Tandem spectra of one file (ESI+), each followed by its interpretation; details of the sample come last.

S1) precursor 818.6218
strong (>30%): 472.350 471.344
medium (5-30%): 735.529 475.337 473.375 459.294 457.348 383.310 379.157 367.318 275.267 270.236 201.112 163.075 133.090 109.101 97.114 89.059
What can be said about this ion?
Small ions: 89.059 C4H9O2+. No confident formula. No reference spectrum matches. Observed at 7.1 min.

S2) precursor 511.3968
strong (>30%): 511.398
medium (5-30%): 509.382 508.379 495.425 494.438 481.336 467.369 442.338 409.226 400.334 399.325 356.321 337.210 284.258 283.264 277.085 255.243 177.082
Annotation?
No confident formula. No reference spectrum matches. Observed at 7.8 min.

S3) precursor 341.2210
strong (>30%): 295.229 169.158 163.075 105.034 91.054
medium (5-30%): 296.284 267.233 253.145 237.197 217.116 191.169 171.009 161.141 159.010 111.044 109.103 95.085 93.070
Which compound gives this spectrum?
Small ions: 161.141 C6H17N4O+, 109.103 C8H13+. Ranked ion formulas (unconfirmed): C16H29N4O4+ 0.12. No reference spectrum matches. Observed at 5.6 min.

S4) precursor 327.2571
strong (>30%): 281.253 253.254 [C17H33O+ (loss of C2H2O3)] 235.242 [C17H31+ (loss of C2H4O4)] 123.112 109.102 [C8H13+] 97.103 [C7H13+] 95.085 [C7H11+]
medium (5-30%): 325.221 263.237 [C18H31O+ (loss of CH2O2 + H2O)] 254.260 245.235 236.250 147.114 121.104 119.090 113.060 [C6H9O2+] 107.083 93.068 [C7H9+]
Annotation?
C19H35O4+; most likely C19H34O4 as [M+H]+. No structure assigned. Estimated probability 0.77. Observed at 6.7 min.

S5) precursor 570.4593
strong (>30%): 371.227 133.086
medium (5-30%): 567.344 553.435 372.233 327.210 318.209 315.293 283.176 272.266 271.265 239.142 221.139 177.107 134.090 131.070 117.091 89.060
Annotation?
Small ions: 89.060 C4H9O2+. Often a marker: 89.060 (polyethylene glycol unit); isomers are possible. No confident formula. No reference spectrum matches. Observed at 6.4 min.

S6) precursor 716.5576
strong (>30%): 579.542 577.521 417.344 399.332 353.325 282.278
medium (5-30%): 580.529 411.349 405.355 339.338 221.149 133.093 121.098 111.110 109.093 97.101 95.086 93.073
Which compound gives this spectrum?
Small ions: 97.101 C7H13+. No confident formula. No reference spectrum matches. Observed at 6.8 min.

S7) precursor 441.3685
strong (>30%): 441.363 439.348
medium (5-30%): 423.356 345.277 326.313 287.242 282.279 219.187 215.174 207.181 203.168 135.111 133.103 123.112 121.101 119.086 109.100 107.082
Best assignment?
Precursor loses H2O to 423.356. Small ions: 135.111 C5H15N2O2+. No confident formula. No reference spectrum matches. Observed at 7.8 min.

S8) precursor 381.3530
strong (>30%): 381.350 [precursor] 159.119 [C12H15+] 147.117 [C11H15+] 145.102 [C11H13+] 133.101 [C10H13+] 109.101 [C8H13+] 95.086 [C7H11+]
medium (5-30%): 213.163 [C16H21+] 199.149 [C15H19+] 161.134 [C12H17+] 157.100 [C12H13+] 143.088 131.088 119.086 [C9H11+] 107.086 [C8H11+] 105.070 [C8H9+] 93.069 [C7H9+] 91.054 [C7H7+]
Identity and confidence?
Ion formula probably C28H45+. Estimated probability 0.67. Observed at 7.9 min.

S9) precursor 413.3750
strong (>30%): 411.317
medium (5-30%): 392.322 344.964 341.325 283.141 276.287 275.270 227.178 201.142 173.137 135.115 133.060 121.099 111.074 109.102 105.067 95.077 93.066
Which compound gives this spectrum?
Small ions: 109.102 C8H13+. No confident formula. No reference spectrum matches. Observed at 7.6 min.

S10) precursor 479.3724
strong (>30%): 443.352 [C29H47O3+ (loss of 2 H2O)]
medium (5-30%): 445.360 444.353 426.343 425.340 [C29H45O2+ (loss of 3 H2O)] 407.334 [C29H43O+ (loss of H8O4)] 402.346 401.342 [C27H45O2+ (loss of C2H6O3)] 383.334 [C27H43O+ (loss of C2H8O4)] 343.305 301.293 [C22H37+]
weak (<5%): 461.365 [C29H49O4+ (loss of H2O)] 397.345 [C28H45O+ (loss of CH6O4)] 384.332 303.202 302.291 285.191 133.103 [C10H13+]
Identity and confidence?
C29H51O5+; most likely C29H50O5 as [M+H]+. No structure assigned. Likely class: Steroids and steroid derivatives. Estimated probability 0.88. Observed at 7.0 min.

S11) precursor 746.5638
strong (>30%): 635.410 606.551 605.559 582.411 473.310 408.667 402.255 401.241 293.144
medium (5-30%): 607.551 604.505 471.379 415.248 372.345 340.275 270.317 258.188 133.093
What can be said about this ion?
Ranked ion formulas (unconfirmed): C44H76NO8+ 0.26. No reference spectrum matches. Observed at 6.4 min.

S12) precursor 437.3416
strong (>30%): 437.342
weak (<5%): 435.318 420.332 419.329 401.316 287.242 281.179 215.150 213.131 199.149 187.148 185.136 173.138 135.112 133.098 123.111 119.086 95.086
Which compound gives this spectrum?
Precursor loses H2O to 419.329, 2 H2O to 401.316. No confident formula. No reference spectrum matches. Observed at 7.7 min.

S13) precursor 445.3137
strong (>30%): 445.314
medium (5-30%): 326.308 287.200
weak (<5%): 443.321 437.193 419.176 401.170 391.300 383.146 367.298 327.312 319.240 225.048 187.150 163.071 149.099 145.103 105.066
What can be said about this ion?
Ranked ion formulas (unconfirmed): C23H45N2O4S+ 0.10. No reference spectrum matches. Observed at 5.4 min.

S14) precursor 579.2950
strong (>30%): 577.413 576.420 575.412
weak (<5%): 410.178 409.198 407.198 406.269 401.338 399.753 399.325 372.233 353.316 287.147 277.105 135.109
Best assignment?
Ion formula probably C32H44NaO8+. This ion alone may not settle the call. Some main peaks are unassigned, so the spectrum may be mixed. Observed at 5.9 min.

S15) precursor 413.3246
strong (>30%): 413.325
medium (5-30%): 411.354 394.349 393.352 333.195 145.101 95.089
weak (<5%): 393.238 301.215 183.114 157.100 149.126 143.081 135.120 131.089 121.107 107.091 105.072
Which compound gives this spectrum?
No confident formula. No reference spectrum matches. Observed at 7.0 min.

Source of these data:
Source given for the study: Actinomyces
Acquired on: micrOTOF-Q II
Treatment: monoculture
Dataset: Marine Actinos including LomC and Lym standards
Accession: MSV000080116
